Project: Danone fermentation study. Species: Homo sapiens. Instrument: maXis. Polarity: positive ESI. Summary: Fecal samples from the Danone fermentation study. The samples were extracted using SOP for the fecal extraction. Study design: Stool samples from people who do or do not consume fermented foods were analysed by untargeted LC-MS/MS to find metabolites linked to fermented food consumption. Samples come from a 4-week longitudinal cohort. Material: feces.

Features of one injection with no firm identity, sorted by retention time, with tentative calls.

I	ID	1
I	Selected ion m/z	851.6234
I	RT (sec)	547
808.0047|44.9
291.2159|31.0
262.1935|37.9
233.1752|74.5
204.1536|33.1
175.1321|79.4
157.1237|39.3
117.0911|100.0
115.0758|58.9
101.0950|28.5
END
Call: Fragments with one fitting formula: 117.0911 C6H13O2+, 115.0758 C6H11O2+. No confident formula. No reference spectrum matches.

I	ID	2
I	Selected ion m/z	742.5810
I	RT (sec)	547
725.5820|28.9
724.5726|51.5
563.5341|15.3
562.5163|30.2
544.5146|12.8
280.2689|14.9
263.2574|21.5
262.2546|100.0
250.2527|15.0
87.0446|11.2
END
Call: The ion is C42H80NO9+. This scan alone may not settle the call.

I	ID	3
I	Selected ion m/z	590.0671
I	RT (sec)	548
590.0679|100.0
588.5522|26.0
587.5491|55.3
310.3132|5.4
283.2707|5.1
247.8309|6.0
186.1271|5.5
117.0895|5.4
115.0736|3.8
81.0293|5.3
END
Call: Reads as inorganic or metal-containing ion.

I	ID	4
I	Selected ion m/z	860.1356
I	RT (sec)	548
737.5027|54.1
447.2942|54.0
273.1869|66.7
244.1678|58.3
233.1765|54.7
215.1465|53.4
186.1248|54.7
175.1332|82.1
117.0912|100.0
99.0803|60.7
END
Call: Fragments with one fitting formula: 117.0912 C6H13O2+. No confident formula. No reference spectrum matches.

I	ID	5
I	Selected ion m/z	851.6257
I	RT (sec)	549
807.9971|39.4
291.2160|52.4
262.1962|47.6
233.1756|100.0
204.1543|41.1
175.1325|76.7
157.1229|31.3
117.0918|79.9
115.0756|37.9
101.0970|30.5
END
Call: Fragments with one fitting formula: 157.1229 C9H17O2+, 117.0918 C6H13O2+, 115.0756 C6H11O2+, 101.0970 C6H13O+. No confident formula. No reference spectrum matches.

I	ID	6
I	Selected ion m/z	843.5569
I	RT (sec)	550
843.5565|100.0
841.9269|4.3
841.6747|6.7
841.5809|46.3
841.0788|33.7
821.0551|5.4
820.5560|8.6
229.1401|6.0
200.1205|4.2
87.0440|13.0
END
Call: Fragments with one fitting formula: 87.0440 C4H7O2+. No confident formula. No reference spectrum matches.

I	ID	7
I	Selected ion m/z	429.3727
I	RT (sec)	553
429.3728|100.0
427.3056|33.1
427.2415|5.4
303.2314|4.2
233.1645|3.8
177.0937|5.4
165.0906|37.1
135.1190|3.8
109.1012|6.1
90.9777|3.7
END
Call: The ion is C29H49O2+.

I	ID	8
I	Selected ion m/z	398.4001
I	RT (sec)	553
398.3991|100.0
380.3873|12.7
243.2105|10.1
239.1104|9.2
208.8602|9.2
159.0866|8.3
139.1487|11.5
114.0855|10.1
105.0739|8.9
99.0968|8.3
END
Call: Ion formula probably C25H52NO2+.

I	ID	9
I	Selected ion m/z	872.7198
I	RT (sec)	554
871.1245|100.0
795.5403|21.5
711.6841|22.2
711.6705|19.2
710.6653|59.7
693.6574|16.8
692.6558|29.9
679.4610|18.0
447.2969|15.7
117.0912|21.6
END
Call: Ion formula probably C50H98NO10+.

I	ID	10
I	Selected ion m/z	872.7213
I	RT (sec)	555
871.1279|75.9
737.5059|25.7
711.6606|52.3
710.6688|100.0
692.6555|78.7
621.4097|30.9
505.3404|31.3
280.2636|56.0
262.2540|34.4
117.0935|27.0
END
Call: Probably HexCer 44:1;O4, C50H97NO10, as [M+H]+.

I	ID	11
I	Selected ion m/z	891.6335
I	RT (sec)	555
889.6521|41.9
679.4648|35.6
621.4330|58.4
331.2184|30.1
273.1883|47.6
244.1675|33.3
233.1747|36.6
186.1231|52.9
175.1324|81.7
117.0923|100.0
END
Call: No confident formula. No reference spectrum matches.

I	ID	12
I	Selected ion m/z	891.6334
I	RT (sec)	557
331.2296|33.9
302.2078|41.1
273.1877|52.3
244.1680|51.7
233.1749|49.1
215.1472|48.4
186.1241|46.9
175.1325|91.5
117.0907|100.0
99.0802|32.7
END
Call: No confident formula. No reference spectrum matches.

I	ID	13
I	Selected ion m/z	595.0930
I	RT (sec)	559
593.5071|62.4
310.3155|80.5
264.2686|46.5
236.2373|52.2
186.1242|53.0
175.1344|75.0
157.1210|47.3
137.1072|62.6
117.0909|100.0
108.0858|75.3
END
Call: Fragments with one fitting formula: 137.1072 C8H13N2+. No confident formula. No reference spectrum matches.

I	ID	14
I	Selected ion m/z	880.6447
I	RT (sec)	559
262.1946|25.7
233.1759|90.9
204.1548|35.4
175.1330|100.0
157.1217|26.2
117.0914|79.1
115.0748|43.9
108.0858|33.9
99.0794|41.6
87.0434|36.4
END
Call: Fragments with one fitting formula: 117.0914 C6H13O2+, 87.0434 C4H7O2+. No confident formula. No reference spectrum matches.

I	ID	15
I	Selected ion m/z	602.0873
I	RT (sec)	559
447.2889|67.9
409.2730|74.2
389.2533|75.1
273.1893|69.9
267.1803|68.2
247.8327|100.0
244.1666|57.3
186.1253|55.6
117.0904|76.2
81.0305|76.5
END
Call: No confident formula. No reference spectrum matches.

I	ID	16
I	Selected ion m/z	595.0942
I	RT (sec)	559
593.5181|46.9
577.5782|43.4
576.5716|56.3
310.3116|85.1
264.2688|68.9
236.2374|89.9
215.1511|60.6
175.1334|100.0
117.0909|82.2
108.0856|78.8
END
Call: No confident formula. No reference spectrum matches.

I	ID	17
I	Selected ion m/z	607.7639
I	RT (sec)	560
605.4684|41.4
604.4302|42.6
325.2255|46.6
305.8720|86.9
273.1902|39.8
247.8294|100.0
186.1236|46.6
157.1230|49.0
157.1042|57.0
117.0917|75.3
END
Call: Fragments with one fitting formula: 157.1230 C9H17O2+, 117.0917 C6H13O2+. No confident formula. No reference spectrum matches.

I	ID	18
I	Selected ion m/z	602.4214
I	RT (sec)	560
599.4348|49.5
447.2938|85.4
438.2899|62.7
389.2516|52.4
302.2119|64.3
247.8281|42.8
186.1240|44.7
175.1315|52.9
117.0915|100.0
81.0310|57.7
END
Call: Fragments with one fitting formula: 117.0915 C6H13O2+. No confident formula. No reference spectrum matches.

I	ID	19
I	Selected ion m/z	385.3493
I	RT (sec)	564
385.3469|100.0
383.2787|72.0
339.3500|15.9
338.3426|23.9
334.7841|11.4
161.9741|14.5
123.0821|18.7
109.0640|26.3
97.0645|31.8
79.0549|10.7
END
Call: Fragments with one fitting formula: 79.0549 C6H7+. No confident formula. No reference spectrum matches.

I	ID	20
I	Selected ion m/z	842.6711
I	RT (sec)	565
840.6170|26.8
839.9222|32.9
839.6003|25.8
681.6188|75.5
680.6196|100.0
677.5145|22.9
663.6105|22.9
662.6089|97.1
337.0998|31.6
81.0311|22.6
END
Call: Ion C48H92NO10+, likely [M+H]+ of C48H91NO10; structure open.

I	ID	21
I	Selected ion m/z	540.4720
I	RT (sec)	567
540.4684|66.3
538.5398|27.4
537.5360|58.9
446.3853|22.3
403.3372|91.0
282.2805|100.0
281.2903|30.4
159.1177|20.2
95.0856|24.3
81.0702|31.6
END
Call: Fragments with one fitting formula: 159.1177 C12H15+, 95.0856 C7H11+, 81.0702 C6H9+. No confident formula. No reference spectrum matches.

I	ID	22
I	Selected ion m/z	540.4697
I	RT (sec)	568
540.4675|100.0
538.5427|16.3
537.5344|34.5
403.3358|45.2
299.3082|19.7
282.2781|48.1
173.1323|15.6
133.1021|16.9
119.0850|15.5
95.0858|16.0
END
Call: Fragments with one fitting formula: 173.1323 C13H17+, 133.1021 C10H13+, 119.0850 C9H11+, 95.0858 C7H11+. No confident formula. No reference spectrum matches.

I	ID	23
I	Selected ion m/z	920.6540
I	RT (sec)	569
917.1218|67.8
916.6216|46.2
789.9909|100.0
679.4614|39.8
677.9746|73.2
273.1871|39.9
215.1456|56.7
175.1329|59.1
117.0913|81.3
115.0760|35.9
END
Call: Fragments with one fitting formula: 117.0913 C6H13O2+, 115.0760 C6H11O2+. No confident formula. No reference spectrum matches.

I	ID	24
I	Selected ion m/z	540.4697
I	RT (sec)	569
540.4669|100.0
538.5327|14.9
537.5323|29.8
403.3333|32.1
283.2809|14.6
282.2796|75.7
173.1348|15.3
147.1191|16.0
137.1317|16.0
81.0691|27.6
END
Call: Fragments with one fitting formula: 137.1317 C10H17+, 81.0691 C6H9+. No confident formula. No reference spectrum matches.

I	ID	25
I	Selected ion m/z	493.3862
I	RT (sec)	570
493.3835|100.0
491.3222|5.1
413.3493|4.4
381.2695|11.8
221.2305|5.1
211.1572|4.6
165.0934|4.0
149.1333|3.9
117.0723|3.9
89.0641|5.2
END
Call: Ion formula probably C28H54NaO5+. This scan alone may not settle the call.

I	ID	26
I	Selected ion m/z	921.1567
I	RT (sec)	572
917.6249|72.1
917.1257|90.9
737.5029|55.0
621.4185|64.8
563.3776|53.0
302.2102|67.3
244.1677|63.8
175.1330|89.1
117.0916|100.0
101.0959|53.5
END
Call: Fragments with one fitting formula: 117.0916 C6H13O2+. No confident formula. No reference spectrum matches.

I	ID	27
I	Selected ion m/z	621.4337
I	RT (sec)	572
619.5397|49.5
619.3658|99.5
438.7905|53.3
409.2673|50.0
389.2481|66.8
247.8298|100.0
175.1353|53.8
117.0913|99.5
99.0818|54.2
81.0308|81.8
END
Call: Fragments with one fitting formula: 117.0913 C6H13O2+. No confident formula. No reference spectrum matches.

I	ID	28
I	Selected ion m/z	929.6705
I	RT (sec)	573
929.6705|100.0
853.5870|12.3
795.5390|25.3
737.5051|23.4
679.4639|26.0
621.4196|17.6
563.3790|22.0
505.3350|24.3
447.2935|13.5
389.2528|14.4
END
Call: No confident formula. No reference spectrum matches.

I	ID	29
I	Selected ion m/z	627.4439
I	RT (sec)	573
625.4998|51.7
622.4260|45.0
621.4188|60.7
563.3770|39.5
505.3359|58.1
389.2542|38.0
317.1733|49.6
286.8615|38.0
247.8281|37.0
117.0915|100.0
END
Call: Fragments with one fitting formula: 117.0915 C6H13O2+. No confident formula. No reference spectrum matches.

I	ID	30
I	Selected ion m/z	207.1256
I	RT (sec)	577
207.1243|100.0 [precursor]
166.0991|17.9
165.1140|61.5 [C8H13N4+ (C2H2O lost)]
165.0829|2.8
149.0901|3.1
148.0865|17.6 [C8H10N3+ (C2H5NO lost)]
125.0684|6.3
124.0860|14.1 [C6H10N3+ (C4H5NO lost)]
84.0453|2.3
83.0620|9.0
END
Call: Ion C10H15N4O+, likely [M+H]+ of C10H14N4O; structure open.

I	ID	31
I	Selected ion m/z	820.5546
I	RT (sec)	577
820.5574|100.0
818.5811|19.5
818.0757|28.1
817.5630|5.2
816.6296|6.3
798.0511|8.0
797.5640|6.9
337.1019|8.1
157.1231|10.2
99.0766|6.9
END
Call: Fragments with one fitting formula: 157.1231 C9H17O2+. No confident formula. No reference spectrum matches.

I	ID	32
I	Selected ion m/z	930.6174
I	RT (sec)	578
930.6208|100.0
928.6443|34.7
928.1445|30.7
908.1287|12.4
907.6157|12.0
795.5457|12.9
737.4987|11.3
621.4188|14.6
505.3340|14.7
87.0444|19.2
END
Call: Fragments with one fitting formula: 87.0444 C4H7O2+. No confident formula. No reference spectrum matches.

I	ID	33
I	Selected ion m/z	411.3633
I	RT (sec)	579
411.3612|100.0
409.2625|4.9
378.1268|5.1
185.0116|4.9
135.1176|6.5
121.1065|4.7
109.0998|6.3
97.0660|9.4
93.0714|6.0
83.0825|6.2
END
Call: Ion formula probably C29H47O+. This scan alone may not settle the call.

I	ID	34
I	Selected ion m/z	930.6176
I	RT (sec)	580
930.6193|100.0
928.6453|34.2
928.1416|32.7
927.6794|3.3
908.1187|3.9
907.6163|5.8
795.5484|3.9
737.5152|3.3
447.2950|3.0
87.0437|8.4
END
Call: Fragments with one fitting formula: 87.0437 C4H7O2+. No confident formula. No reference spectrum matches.
